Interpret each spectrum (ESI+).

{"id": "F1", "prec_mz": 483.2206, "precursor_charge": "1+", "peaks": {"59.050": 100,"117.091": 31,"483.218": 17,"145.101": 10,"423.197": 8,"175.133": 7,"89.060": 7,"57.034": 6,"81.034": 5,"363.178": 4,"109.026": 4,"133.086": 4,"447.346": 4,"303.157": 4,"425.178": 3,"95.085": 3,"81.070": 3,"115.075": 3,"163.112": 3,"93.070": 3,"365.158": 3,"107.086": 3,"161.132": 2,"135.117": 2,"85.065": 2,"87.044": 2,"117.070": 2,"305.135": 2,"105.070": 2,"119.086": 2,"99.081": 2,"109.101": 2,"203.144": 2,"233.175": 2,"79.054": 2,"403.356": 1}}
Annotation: Tentative composition C22H36NaO10+. A better scan would help confirm this. Estimated probability 0.63. Retention 273 s.
Annotated peaks: 57.034: C3H5O+ | 59.050: C3H7O+ | 81.034: C5H5O+ | 89.060: C4H9O2+ | 109.026: C4H6NaO2+ | 117.091: C6H13O2+ | 145.101: C11H13+ | 175.133: C9H19O3+ | 363.178: C18H28NaO6+ | 423.197: C20H32NaO8+ (C2H4O2 lost) | 483.218: C22H36NaO10+ precursor

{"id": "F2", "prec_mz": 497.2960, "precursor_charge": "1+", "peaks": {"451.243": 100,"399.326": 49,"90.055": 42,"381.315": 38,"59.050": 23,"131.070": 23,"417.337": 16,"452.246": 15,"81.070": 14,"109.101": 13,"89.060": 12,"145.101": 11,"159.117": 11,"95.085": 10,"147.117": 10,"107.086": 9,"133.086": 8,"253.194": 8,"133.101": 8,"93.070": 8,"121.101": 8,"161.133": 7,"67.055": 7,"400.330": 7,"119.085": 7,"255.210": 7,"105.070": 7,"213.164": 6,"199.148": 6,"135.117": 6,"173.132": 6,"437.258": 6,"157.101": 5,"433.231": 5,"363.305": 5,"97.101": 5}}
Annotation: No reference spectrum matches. No formula scored well. Small ions: 173.132 C13H17+, 161.133 C12H17+, 159.117 C12H15+, 157.101 C12H13+, 147.117 C11H15+, 145.101 C11H13+, 135.117 C10H15+, 131.070 C6H11O3+, 121.101 C9H13+, 119.085 C9H11+, 109.101 C8H13+, 107.086 C8H11+, 105.070 C8H9+, 97.101 C7H13+, 95.085 C7H11+, 93.070 C7H9+, 90.055 C3H8NO2+, 89.060 C4H9O2+, 81.070 C6H9+, 67.055 C5H7+, 59.050 C3H7O+. Retention 276 s.

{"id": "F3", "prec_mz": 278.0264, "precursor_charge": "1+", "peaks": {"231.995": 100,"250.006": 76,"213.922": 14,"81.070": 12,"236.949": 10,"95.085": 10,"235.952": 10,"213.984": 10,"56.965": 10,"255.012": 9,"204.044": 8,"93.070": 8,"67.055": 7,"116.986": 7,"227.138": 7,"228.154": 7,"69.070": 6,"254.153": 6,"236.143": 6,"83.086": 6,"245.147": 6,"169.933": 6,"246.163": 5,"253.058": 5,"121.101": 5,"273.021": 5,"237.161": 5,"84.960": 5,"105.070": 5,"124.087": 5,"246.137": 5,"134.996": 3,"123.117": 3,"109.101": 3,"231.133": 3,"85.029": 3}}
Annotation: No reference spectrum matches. No formula scored well. Small ions: 69.070 C5H9+, 67.055 C5H7+. Retention 280 s.

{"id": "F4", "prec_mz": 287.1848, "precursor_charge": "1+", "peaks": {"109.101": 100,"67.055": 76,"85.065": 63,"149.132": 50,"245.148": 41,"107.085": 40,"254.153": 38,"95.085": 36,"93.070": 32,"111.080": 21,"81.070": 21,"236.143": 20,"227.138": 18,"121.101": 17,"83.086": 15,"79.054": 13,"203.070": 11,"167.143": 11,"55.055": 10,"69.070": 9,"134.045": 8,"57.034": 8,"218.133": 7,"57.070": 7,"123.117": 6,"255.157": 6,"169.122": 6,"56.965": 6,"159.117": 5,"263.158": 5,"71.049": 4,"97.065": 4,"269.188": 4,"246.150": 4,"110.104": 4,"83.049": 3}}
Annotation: Likely formula C15H26O5 ([M+H]+, ion C15H27O5+). Estimated probability 0.75. Retention 285 s.
Annotated peaks: 55.055: C4H7+ | 57.034: C3H5O+ | 57.070: C4H9+ | 67.055: C5H7+ | 69.070: C5H9+ | 71.049: C4H7O+ | 79.054: C6H7+ | 81.070: C6H9+ | 83.086: C6H11+ | 85.065: C5H9O+ | 93.070: C7H9+ | 95.085: C7H11+ | 107.085: C8H11+ | 109.101: C8H13+ | 111.080: C7H11O+ | 121.101: C9H13+ | 123.117: C9H15+ | 149.132: C11H17+ | 159.117: C12H15+ | 167.143: C11H19O+ | 169.122: C10H17O2+

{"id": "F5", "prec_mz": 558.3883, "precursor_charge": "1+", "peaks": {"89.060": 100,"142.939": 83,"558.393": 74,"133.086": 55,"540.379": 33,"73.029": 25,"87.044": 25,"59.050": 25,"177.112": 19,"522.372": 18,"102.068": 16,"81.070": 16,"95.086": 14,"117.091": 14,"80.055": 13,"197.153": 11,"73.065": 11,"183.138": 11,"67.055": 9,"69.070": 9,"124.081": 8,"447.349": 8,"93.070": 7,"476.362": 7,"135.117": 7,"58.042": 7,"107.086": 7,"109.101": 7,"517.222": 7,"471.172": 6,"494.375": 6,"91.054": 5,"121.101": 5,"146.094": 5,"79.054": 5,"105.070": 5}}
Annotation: Tentative composition C32H52N3O5+. A better scan would help confirm this. Estimated probability 0.79. Retention 288 s.
Annotated peaks: 59.050: C3H7O+ | 67.055: C5H7+ | 69.070: C5H9+ | 73.029: C3H5O2+ | 73.065: C4H9O+ | 79.054: C6H7+ | 81.070: C6H9+ | 87.044: C4H7O2+ | 91.054: C7H7+ | 93.070: C7H9+ | 95.086: C7H11+ | 105.070: C8H9+ | 107.086: C8H11+ | 109.101: C8H13+ | 117.091: C6H13O2+ | 121.101: C9H13+ | 135.117: C10H15+ | 183.138: C11H19O2+ | 197.153: C12H21O2+ | 476.362: C31H46N3O+ (CH6O4 lost) | 494.375: C31H48N3O2+ (CH2O2 + H2O lost) | 540.379: C32H50N3O4+ (H2O lost) | 558.393: C32H52N3O5+ precursor

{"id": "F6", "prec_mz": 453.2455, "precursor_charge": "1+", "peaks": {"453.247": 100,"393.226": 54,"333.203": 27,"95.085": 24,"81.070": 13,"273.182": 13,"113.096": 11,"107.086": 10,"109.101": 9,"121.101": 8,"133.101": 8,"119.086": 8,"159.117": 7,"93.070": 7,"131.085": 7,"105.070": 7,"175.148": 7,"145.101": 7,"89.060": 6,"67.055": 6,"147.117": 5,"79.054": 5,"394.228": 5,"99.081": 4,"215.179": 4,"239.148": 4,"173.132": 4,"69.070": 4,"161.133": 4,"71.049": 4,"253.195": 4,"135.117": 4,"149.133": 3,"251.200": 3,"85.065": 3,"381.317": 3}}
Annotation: Likely formula C22H38O8 ([M+Na]+, ion C22H38NaO8+). Estimated probability 0.79. Retention 289 s.
Annotated peaks: 67.055: C5H7+ | 69.070: C5H9+ | 71.049: C4H7O+ | 79.054: C6H7+ | 81.070: C6H9+ | 85.065: C5H9O+ | 89.060: C4H9O2+ | 93.070: C7H9+ | 95.085: C7H11+ | 99.081: C6H11O+ | 105.070: C8H9+ | 107.086: C8H11+ | 109.101: C8H13+ | 113.096: C7H13O+ | 119.086: C9H11+ | 121.101: C9H13+ | 131.085: C10H11+ | 135.117: C10H15+ | 145.101: C11H13+ | 147.117: C11H15+ | 149.133: C11H17+ | 159.117: C12H15+ | 161.133: C12H17+ | 173.132: C13H17+ | 175.148: C13H19+ | 215.179: C16H23+ | 239.148: C10H23O6+ | 251.200: C16H27O2+ | 253.195: C19H25+ | 273.182: C16H26NaO2+ | 333.203: C18H30NaO4+ | 453.247: C22H38NaO8+ precursor

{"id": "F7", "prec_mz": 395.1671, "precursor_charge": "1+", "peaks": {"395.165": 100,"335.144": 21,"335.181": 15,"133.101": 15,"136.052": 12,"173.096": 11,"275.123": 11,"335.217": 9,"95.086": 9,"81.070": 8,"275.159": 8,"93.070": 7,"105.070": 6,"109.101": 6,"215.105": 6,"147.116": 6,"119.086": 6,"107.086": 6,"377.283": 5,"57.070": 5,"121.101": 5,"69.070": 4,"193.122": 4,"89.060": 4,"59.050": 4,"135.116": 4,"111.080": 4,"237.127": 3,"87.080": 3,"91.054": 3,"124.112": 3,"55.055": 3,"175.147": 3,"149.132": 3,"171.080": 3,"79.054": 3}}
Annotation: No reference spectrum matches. No formula scored well. Precursor loses C6H12O6 to 215.105. Small ions: 149.132 C11H17+, 147.116 C11H15+, 135.116 C10H15+, 124.112 C8H14N+, 121.101 C9H13+, 119.086 C9H11+, 111.080 C7H11O+, 109.101 C8H13+, 107.086 C8H11+, 105.070 C8H9+, 95.086 C7H11+, 93.070 C7H9+, 91.054 C7H7+, 89.060 C4H9O2+, 87.080 C5H11O+, 81.070 C6H9+, 79.054 C6H7+, 69.070 C5H9+, 59.050 C3H7O+, 57.070 C4H9+, 55.055 C4H7+. Retention 293 s.

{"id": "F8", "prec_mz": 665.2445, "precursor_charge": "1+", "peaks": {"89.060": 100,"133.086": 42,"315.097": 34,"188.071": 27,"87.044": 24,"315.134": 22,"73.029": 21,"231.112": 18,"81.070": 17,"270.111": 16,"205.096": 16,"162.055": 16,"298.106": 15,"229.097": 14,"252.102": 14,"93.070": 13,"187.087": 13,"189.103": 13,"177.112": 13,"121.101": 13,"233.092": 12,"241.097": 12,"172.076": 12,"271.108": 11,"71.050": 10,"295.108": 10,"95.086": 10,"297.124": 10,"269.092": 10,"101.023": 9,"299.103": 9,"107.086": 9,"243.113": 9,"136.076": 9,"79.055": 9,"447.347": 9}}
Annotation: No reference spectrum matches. No formula scored well. Small ions: 136.076 C8H10NO+, 121.101 C9H13+, 107.086 C8H11+, 101.023 C4H5O3+, 95.086 C7H11+, 93.070 C7H9+, 89.060 C4H9O2+, 87.044 C4H7O2+, 81.070 C6H9+, 79.055 C6H7+, 73.029 C3H5O2+, 71.050 C4H7O+. Retention 294 s.

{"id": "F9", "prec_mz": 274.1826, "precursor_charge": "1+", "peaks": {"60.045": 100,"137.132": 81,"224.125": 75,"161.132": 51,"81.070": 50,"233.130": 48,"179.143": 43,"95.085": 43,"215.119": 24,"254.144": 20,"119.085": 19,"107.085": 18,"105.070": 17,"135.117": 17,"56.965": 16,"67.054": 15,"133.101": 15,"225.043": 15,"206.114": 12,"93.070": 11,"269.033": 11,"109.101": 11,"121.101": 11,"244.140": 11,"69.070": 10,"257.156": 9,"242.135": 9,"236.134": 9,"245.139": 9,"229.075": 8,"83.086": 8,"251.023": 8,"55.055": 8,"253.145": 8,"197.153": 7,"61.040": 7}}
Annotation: Tentative composition C14H28NO2S+. A better scan would help confirm this. Estimated probability 0.78. Retention 295 s.
Annotated peaks: 55.055: C4H7+ | 60.045: C2H6NO+ | 67.054: C5H7+ | 69.070: C5H9+ | 81.070: C6H9+ | 83.086: C6H11+ | 93.070: C7H9+ | 95.085: C7H11+ | 105.070: C8H9+ | 107.085: C8H11+ | 109.101: C8H13+ | 119.085: C9H11+ | 121.101: C9H13+ | 135.117: C10H15+ | 137.132: C10H17+ | 161.132: C12H17+ | 179.143: C12H19O+ (C2H9NOS lost) | 197.153: C12H21O2+ (C2H7NS lost) | 257.156: C14H25O2S+ (NH3 lost)

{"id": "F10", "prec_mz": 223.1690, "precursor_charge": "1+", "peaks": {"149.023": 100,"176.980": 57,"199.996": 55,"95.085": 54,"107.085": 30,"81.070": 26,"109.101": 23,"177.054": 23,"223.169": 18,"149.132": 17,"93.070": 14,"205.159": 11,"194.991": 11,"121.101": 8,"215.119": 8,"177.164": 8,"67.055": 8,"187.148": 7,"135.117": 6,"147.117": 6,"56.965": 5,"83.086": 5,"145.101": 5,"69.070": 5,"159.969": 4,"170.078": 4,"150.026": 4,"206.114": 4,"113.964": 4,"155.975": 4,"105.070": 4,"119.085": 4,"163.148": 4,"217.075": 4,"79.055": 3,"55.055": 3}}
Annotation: The ion is C14H23O2+. Some main peaks are unassigned, so the spectrum may be mixed. Retention 299 s.

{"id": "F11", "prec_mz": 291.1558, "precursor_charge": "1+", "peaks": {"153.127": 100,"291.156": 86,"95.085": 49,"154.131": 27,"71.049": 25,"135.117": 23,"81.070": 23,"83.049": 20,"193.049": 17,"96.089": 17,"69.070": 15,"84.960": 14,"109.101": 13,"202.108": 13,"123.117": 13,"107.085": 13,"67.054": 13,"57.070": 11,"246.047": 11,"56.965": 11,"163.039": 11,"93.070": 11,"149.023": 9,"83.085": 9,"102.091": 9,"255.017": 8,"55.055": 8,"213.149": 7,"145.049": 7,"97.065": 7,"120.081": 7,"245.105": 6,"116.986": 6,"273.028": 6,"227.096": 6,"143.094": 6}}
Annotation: Tentative composition C15H24NaO4+. This ion alone may not settle the call. Estimated probability 0.54. Retention 300 s.
Annotated peaks: 55.055: C4H7+ | 57.070: C4H9+ | 67.054: C5H7+ | 69.070: C5H9+ | 71.049: C4H7O+ | 81.070: C6H9+ | 83.049: C5H7O+ | 83.085: C6H11+ | 93.070: C7H9+ | 95.085: C7H11+ | 97.065: C6H9O+ | 107.085: C8H11+ | 109.101: C8H13+ | 123.117: C9H15+ | 135.117: C10H15+ | 145.049: C6H9O4+ | 153.127: C10H17O+ | 213.149: C12H21O3+ (C3H3NaO lost) | 291.156: C15H24NaO4+ precursor

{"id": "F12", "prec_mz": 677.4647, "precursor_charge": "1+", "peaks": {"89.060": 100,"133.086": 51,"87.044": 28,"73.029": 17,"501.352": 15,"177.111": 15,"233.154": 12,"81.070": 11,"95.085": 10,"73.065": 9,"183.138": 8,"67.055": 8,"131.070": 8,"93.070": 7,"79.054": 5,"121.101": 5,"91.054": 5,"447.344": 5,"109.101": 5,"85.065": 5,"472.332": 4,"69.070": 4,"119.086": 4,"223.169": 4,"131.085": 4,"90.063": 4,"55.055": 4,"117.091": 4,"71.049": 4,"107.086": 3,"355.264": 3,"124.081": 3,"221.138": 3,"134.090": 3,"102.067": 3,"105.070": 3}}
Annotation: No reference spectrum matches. No formula scored well. Small ions: 131.070 C6H11O3+, 95.085 C7H11+, 93.070 C7H9+, 89.060 C4H9O2+, 87.044 C4H7O2+, 81.070 C6H9+, 73.065 C4H9O+, 73.029 C3H5O2+, 67.055 C5H7+. Retention 300 s.

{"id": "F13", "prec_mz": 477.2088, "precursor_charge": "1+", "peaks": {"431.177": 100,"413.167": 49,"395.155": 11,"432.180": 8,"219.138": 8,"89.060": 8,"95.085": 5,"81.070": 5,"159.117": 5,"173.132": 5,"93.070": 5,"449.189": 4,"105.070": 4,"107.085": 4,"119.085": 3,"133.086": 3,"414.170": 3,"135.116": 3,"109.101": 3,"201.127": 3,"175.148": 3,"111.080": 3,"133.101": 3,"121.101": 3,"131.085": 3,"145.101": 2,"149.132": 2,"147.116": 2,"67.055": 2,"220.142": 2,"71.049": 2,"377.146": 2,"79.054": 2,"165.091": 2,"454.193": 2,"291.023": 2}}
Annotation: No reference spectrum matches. No formula scored well. Small ions: 159.117 C12H15+, 95.085 C7H11+, 89.060 C4H9O2+, 81.070 C6H9+. Retention 302 s.

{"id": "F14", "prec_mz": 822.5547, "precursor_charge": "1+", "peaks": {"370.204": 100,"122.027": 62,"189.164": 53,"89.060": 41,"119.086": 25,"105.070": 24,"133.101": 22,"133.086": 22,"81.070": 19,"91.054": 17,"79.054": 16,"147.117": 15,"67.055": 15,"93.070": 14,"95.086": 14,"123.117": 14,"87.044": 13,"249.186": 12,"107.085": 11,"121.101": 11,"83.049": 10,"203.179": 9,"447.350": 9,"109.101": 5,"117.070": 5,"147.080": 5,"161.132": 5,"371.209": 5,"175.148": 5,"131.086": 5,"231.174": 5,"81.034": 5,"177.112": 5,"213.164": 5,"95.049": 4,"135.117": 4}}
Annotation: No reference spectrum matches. No formula scored well. Small ions: 161.132 C12H17+, 147.117 C11H15+, 131.086 C10H11+, 123.117 C9H15+, 121.101 C9H13+, 119.086 C9H11+, 117.070 C9H9+, 109.101 C8H13+, 107.085 C8H11+, 105.070 C8H9+, 95.086 C7H11+, 93.070 C7H9+, 91.054 C7H7+, 89.060 C4H9O2+, 87.044 C4H7O2+, 83.049 C5H7O+, 81.070 C6H9+, 79.054 C6H7+, 67.055 C5H7+. Retention 306 s.

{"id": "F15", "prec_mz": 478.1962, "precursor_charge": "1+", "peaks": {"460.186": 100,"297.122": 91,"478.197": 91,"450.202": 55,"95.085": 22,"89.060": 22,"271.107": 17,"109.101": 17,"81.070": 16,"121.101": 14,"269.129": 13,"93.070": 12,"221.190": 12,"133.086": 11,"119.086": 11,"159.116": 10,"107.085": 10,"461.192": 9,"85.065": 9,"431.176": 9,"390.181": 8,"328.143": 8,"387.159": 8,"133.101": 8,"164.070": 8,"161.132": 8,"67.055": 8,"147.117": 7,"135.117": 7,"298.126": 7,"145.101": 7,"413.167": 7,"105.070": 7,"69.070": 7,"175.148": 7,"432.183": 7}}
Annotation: Tentative composition C26H28N3O6+. A better scan would help confirm this. Estimated probability 0.71. Retention 308 s.
Annotated peaks: 67.055: C5H7+ | 69.070: C5H9+ | 81.070: C6H9+ | 85.065: C5H9O+ | 93.070: C7H9+ | 95.085: C7H11+ | 105.070: C8H9+ | 107.085: C8H11+ | 109.101: C8H13+ | 119.086: C9H11+ | 121.101: C9H13+ | 135.117: C10H15+ | 145.101: C11H13+ | 147.117: C11H15+ | 159.116: C12H15+ | 161.132: C12H17+ | 164.070: C9H10NO2+ | 175.148: C13H19+ | 269.129: C16H17N2O2+ | 271.107: C15H15N2O3+ | 297.122: C17H17N2O3+ | 328.143: C21H18N3O+ | 387.159: C25H23O4+ (CH5N3O2 lost) | 390.181: C23H24N3O3+ (C3H4O3 lost) | 450.202: C25H28N3O5+ (CO lost) | 460.186: C26H26N3O5+ (H2O lost) | 478.197: C26H28N3O6+ precursor

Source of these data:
Organism: Homo sapiens
MS platform: Q Exactive
Study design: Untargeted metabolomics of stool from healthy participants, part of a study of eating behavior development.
Method: C18 RP-UHPLC, Q Exactive, positive mode
Extract: ethanol-water (9:1)
Material: stool
Clinical group: healthy
Dataset: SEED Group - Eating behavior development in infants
Tags: Metabolomics
